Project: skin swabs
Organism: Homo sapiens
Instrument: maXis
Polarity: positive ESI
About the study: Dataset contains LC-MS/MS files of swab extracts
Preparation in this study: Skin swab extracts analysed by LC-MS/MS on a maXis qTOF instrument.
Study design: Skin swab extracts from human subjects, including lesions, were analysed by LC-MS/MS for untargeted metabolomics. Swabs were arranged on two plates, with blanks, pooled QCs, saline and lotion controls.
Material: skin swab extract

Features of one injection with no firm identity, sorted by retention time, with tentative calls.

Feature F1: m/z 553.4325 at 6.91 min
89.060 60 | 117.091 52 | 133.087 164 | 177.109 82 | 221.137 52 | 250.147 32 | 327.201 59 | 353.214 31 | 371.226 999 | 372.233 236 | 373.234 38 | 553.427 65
Tentative composition C29H61O9+. Estimated probability 0.69.
Annotated peaks: 89.060: C4H9O2+ | 117.091: C6H13O2+ | 133.087: C6H13O3+ | 221.137: C10H21O5+ | 327.201: C14H31O8+ | 371.226: C16H35O9+ (C13H26 lost) | 553.427: C29H61O9+ (precursor)
Structure candidates for C29H60O9 [M+H]+, most likely first: CCCCCCCCCCCC(C)OCCOCCOCCOCCOCCOCCOCCOCCO 0.21 | none of these 0.79

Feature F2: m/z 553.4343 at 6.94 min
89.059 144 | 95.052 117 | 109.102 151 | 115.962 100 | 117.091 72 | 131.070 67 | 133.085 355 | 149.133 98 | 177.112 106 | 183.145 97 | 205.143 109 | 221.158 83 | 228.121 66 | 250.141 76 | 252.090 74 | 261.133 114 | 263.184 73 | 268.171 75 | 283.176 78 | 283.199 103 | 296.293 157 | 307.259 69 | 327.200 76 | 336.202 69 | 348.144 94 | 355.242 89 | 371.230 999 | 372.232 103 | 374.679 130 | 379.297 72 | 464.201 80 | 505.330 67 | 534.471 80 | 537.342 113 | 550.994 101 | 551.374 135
Likely formula C29H60O9 ([M+H]+, ion C29H61O9+). A better scan would help confirm this. Estimated probability 0.73.
Annotated peaks: 89.059: C4H9O2+ | 109.102: C8H13+ | 117.091: C6H13O2+ | 131.070: C6H11O3+ | 133.085: C6H13O3+ | 149.133: C11H17+ | 177.112: C8H17O4+ | 205.143: C10H21O4+ | 261.133: C12H21O6+ | 263.184: C13H27O5+ | 283.176: C12H27O7+ | 327.200: C14H31O8+ | 371.230: C16H35O9+ (C13H26 lost)
Structure candidates for C29H60O9 [M+H]+, most likely first: CCCCCCCCCCCCCOCCOCCOCCOCCOCCOCCOCCOCCO 0.26 | CC(C)CCCCCCCCCCOCCOCCOCCOCCOCCOCCOCCOCCO 0.03 | none of these 0.71

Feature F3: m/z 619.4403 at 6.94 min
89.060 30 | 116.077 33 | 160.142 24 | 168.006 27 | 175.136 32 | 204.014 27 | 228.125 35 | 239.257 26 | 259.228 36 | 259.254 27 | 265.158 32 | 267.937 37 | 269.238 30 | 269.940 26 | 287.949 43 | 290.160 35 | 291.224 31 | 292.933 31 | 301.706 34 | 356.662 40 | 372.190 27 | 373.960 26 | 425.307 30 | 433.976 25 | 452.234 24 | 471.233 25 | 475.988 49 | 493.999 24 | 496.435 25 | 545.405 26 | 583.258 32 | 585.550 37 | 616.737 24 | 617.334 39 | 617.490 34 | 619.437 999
Tentative composition C31H64NaO10+. Another ion of the same compound would help confirm this.

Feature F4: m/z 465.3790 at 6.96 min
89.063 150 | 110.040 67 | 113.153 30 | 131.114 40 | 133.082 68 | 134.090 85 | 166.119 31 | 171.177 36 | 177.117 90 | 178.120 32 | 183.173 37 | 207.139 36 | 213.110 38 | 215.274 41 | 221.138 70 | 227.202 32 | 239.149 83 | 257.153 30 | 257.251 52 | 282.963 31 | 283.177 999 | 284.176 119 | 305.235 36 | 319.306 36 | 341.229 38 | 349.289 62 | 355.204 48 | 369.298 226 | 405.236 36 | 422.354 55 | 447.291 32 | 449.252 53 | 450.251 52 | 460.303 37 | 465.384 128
Tentative composition C25H53O7+. Estimated probability 0.71.
Annotated peaks: 239.149: C10H23O6+ | 283.177: C12H27O7+ (C13H26 lost) | 369.298: C22H41O4+ (C3H12O3 lost)
Structure candidates for C25H52O7 [M+H]+, most likely first: CCCCCCCCC(CCCC)OCCOCCOCCOCCOCCOCCO 0.06 | CCCCCCCC(CCCCC)OCCOCCOCCOCCOCCOCCO 0.05 | CCCCCCCCCCCCCOCCOCCOCCOCCOCCOCCO 0.05 | CCCCCCC(CCCCC)COCCOCCOCCOCCOCCOCCO 0.03 | none of these 0.81

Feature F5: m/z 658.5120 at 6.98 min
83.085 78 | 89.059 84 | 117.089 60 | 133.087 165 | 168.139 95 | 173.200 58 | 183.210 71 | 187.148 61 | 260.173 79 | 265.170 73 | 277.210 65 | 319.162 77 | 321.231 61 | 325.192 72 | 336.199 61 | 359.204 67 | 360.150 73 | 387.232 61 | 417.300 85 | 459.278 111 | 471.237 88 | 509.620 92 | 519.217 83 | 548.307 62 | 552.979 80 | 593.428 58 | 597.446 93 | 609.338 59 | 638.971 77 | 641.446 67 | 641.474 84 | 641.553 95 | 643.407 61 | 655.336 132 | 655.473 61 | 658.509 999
Tentative composition C33H72NO11+. A better scan would help confirm this.

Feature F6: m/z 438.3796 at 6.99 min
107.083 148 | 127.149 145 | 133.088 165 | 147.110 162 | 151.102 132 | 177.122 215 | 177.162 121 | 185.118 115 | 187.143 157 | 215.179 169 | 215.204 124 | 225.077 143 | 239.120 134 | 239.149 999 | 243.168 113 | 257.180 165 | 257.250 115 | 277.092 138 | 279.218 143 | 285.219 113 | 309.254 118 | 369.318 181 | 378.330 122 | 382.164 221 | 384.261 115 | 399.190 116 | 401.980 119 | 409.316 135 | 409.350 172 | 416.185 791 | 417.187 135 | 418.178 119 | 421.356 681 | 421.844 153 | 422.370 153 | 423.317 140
The ion is C23H52NO6+. A better scan would help confirm this.

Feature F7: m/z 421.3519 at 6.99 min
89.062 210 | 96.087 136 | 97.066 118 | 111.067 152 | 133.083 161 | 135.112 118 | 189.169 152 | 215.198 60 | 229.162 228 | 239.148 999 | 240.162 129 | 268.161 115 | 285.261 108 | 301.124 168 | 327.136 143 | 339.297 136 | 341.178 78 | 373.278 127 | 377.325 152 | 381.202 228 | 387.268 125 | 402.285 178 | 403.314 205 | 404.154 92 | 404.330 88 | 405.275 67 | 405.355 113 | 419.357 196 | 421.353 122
The ion is C23H49O6+. A better scan would help confirm this.

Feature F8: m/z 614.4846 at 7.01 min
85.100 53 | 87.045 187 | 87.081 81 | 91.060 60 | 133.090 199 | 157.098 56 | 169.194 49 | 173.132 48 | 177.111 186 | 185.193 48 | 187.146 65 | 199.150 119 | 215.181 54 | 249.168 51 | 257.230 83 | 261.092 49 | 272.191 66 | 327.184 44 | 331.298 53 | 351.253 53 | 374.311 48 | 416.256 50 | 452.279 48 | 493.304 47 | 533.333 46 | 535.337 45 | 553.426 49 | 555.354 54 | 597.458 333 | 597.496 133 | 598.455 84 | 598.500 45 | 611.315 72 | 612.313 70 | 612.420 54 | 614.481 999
The ion is C31H68NO10+. Class: Organooxygen compounds. A better scan would help confirm this. Estimated probability 0.93.
Annotated peaks: 85.100: C6H13+ | 87.045: C4H7O2+ | 87.081: C5H11O+ | 169.194: C12H25+ | 173.132: C13H17+ | 177.111: C8H17O4+ | 199.150: C15H19+ | 215.181: C16H23+ | 249.168: C12H25O5+ | 331.298: C23H39O+ | 553.426: C29H61O9+ (C2H7NO lost) | 597.458: C31H65O10+ (NH3 lost) | 598.455: C30H64NO10+ (CH4 lost) | 614.481: C31H68NO10+ (precursor)

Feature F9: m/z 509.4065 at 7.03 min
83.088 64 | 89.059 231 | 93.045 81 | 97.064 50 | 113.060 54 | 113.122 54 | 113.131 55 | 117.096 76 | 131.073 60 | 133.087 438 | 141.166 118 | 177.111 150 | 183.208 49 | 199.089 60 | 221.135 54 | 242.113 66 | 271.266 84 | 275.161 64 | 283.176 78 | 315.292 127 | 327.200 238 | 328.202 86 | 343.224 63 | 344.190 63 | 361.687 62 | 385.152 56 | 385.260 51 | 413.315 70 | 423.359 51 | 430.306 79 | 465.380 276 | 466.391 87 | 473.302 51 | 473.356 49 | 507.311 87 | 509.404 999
Tentative composition C27H57O8+. A better scan would help confirm this.

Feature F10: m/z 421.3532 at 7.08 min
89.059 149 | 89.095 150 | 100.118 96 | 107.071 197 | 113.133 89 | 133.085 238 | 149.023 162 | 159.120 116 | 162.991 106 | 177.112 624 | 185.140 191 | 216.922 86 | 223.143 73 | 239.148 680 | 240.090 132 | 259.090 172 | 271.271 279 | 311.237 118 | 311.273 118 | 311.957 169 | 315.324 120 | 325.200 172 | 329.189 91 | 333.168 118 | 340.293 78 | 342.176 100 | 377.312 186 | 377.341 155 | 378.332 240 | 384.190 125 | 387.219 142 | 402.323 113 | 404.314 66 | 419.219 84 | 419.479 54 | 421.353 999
Tentative composition C23H49O6+. A better scan would help confirm this.

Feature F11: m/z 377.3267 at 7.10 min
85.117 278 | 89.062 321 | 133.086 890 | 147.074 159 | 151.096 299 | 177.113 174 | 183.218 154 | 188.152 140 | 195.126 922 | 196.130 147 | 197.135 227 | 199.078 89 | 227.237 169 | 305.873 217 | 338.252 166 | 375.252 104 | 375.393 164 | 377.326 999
Likely formula C21H44O5 ([M+H]+, ion C21H45O5+). Some main peaks are unassigned, so the spectrum may be mixed.

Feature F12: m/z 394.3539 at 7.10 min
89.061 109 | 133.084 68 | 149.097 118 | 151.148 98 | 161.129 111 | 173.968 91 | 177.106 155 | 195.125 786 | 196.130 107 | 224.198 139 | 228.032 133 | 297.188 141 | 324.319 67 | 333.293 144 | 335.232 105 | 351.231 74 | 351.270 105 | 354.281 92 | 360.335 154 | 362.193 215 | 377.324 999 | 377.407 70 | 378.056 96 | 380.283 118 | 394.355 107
The ion is C21H48NO5+. A better scan would help confirm this.

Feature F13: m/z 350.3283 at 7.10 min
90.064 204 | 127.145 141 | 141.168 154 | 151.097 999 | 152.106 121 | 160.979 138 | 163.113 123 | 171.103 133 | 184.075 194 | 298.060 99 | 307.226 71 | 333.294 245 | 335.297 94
The ion is C19H44NO4+. A better scan would help confirm this.

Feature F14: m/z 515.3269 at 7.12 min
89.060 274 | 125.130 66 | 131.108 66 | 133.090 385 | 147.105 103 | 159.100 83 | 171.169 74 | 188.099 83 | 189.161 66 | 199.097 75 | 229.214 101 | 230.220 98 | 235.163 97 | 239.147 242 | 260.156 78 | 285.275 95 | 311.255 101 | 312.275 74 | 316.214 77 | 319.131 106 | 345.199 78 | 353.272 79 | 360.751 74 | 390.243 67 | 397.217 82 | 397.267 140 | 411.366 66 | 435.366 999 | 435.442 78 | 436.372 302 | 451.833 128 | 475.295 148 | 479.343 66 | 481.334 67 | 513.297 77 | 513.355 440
The ion is C24H51O9S+. A better scan would help confirm this.

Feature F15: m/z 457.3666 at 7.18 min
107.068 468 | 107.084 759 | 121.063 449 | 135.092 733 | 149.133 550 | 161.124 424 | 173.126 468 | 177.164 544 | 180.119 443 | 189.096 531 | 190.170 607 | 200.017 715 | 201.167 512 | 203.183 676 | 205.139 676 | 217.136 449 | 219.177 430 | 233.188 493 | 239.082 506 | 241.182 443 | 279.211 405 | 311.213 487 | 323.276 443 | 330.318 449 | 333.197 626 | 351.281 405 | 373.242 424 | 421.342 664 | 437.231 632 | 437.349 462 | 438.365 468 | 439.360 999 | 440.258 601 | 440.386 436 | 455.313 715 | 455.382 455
The ion is C30H49O3+. Some main peaks are unassigned, so the spectrum may be mixed.

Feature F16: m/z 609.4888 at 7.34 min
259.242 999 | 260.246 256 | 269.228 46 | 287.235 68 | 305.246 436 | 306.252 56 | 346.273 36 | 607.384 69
The ion is C40H65O4+. A better scan would help confirm this. Estimated probability 0.92.
Annotated peaks: 259.242: C19H31+ | 269.228: C20H29+ | 287.235: C20H31O+ | 305.246: C20H33O2+
